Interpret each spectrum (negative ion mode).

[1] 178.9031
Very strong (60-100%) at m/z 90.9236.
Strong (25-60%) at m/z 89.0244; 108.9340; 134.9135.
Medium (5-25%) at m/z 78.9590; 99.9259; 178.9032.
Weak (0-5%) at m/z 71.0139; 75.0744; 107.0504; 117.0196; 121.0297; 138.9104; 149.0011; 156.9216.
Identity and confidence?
Reads as inorganic or metal-containing ion. Observed at 3.9 min. Energy setting: 40.

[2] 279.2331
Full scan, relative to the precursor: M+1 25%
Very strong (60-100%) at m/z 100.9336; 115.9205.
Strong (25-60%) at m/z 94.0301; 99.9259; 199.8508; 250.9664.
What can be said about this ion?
Tentative composition C18H31O2-. Much of the strong signal is not assigned to this ion. Observed at 3.9 min. Energy setting: 40.

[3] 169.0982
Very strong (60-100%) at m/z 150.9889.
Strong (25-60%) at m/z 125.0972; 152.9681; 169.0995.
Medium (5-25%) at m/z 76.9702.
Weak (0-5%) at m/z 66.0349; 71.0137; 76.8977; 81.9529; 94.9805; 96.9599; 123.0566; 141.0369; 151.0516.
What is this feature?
Tentative composition C8H13N2O2-. This spectrum alone may not be enough to confirm it. The spectrum may be mixed. Observed at 3.9 min. Energy setting: 40.

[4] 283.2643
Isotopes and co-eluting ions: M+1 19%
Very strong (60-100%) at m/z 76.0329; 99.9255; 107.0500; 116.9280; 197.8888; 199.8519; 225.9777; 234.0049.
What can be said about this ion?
Tentative composition C18H35O2-. Much of the strong signal is not assigned to this ion. Observed at 3.9 min. Energy setting: 40.

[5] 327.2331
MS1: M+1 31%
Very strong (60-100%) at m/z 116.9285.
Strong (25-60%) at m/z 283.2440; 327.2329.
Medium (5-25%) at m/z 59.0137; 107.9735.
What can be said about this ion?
The ion is C22H31O2-. Observed at 3.9 min. Energy setting: 40.

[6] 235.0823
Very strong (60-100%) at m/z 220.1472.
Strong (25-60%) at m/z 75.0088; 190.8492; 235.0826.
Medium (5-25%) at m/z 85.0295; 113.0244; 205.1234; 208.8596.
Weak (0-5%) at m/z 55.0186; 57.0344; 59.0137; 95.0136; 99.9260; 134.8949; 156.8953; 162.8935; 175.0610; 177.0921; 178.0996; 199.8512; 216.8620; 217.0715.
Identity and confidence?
The ion is C9H15O7-. A better scan would help confirm this. Much of the strong signal is not assigned to this ion. The spectrum may be mixed. Observed at 3.9 min. Energy setting: 40.

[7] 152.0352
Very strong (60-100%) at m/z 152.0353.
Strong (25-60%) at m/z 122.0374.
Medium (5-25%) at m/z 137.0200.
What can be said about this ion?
Ion C7H6NO3-, likely [M-H]- of C7H7NO3; structure open. Observed at 3.9 min. Energy setting: 40.

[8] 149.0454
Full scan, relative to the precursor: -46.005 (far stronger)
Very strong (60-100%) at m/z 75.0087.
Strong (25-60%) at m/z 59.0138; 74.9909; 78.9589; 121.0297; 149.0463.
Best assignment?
The ion is C5H9O5-. Observed at 3.9 min. Energy setting: 40.

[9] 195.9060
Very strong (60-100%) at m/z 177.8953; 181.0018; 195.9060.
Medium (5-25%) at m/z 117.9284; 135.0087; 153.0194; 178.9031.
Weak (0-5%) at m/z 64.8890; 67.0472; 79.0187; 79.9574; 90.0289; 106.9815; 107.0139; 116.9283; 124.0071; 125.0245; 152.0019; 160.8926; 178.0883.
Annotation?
Mass differences fit H2O to 177.8953. Observed at 3.9 min. Energy setting: 40.

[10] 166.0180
Very strong (60-100%) at m/z 79.9574.
Medium (5-25%) at m/z 80.9652 [HO3S- loss of C4H7NO]; 166.0198 [C4H8NO4S- precursor].
Weak (0-5%) at m/z 106.9809; 136.0532; 150.0099.
Annotation?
[M-H]- of C4H9NO4S; best candidate, uncertain: N-Acetyltaurine, CC(=O)NCCS(=O)(=O)O. The spectrum may be mixed. Observed at 3.9 min. Energy setting: 40.
Chance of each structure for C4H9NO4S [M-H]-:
  N-Acetyltaurine, CC(=O)NCCS(=O)(=O)O (0.66)
  2-(2-oxoethylamino)ethanesulfonic acid, O=CCNCCS(=O)(=O)O (0.03)
  none of these (0.31)

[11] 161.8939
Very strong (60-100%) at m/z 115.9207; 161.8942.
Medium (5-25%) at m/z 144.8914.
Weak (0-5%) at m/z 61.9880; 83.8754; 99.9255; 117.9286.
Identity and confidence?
Reads as inorganic or metal-containing ion. Observed at 3.9 min. Energy setting: 40.

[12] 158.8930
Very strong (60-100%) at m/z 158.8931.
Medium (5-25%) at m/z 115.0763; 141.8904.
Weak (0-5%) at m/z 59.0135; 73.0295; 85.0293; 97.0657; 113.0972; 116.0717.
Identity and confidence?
No confident match or formula. Observed at 3.9 min. Energy setting: 40.

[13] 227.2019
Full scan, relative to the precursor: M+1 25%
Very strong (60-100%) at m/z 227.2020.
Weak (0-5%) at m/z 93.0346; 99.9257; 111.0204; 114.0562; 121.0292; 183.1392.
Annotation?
Ion C14H27O2-, likely [M-H]- of C14H28O2; structure open. Observed at 3.9 min. Energy setting: 40.

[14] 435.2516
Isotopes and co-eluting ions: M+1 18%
Very strong (60-100%) at m/z 78.9591 [O3P-]; 152.9959 [C3H6O5P-]; 255.2333 [C16H31O2-].
Strong (25-60%) at m/z 435.2520 [C21H40O7P- precursor].
Medium (5-25%) at m/z 96.9697 [H2O4P-]; 179.0119 [C5H8O5P-]; 277.1828.
Weak (0-5%) at m/z 122.9850 [C2H4O4P-]; 134.9854 [C3H4O4P-]; 155.0003; 218.8568.
What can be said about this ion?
Ion C21H40O7P-, likely [M-H]- of C21H41O7P; structure open. Observed at 4.0 min. Energy setting: 40.

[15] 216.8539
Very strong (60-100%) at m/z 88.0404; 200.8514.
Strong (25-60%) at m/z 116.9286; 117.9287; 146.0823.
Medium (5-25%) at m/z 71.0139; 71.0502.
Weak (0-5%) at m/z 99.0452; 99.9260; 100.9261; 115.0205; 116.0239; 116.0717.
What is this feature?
Reads as inorganic or metal-containing ion. Observed at 4.0 min. Energy setting: 40.

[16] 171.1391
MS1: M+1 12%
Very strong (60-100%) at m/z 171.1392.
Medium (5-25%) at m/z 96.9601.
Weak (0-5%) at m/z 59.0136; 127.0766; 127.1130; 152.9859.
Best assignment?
Ion C10H19O2-, likely [M-H]- of C10H20O2; structure open. Observed at 4.0 min. Energy setting: 40.

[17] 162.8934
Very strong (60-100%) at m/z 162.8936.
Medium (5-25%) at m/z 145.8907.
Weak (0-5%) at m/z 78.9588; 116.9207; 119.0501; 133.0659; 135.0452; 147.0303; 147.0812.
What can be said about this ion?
Unknown. Observed at 4.0 min. Energy setting: 40.

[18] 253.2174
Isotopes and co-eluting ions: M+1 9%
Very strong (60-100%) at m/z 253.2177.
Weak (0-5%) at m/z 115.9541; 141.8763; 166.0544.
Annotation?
Tentative composition C16H29O2-. Observed at 4.0 min. Energy setting: 40.

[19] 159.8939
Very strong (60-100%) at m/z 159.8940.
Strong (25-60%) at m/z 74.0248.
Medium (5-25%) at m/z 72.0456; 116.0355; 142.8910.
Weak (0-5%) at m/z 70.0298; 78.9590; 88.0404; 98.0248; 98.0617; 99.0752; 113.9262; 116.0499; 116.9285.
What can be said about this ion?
Unknown. The spectrum may be mixed. Observed at 4.0 min. Energy setting: 40.

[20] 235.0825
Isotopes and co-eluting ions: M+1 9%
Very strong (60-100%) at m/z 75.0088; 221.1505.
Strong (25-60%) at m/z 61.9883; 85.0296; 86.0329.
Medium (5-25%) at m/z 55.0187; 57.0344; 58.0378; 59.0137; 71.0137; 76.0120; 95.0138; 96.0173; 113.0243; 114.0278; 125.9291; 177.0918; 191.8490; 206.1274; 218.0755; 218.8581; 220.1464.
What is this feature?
The ion is C9H15O7-. Much of the strong signal is not assigned to this ion. Observed at 4.0 min. Energy setting: 40.

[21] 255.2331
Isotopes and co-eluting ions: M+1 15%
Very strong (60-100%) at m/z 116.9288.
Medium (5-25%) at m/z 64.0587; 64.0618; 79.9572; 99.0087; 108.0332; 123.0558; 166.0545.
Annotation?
Tentative composition C16H31O2-. Possibly formed in the source. Much of the strong signal is not assigned to this ion. Observed at 4.0 min. Energy setting: 40.

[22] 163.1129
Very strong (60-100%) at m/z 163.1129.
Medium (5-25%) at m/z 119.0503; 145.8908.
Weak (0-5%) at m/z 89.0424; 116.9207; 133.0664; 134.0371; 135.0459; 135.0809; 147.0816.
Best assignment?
Ion C11H15O-, likely [M-H]- of C11H16O; structure open. The spectrum may be mixed. Observed at 4.0 min. Energy setting: 40.

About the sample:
Mass spectrometer: Thermo Q Exactive HF-X Orbitrap
Method: negative ion data-dependent MS/MS
Run type: pooled QC
Sample: chromatography: HILIC; SeQuant ZIC- pHILIC (150 x 2.1mm,5um); material: Blood (serum)
Data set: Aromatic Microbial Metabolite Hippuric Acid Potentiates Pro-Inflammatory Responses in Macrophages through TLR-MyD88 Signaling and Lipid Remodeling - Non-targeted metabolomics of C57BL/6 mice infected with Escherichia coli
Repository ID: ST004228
